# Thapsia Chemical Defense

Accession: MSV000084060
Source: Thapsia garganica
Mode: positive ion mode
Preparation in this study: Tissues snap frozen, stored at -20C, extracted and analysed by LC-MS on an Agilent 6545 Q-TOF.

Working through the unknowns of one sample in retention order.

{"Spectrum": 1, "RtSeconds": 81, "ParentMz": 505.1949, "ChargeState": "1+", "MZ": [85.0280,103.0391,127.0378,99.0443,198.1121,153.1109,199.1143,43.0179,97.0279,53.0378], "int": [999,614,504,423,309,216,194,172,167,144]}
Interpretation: Small ions: 103.0391 C4H7O3+, 99.0443 C5H7O2+, 85.0280 C4H5O2+, 43.0179 C2H3O+. Formula: undetermined. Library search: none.

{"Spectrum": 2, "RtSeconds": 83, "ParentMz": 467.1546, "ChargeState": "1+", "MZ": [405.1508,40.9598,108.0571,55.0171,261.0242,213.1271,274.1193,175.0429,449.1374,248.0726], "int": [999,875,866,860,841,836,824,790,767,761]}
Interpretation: Small ions: 55.0171 C3H3O+. Formula: undetermined. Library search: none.

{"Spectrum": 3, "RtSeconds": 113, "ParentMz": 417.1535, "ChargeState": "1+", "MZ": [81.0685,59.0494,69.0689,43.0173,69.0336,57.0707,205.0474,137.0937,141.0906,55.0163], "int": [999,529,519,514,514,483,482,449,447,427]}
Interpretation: Small ions: 69.0689 C5H9+, 59.0494 C3H7O+, 57.0707 C4H9+, 43.0173 C2H3O+. Formula: undetermined. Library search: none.
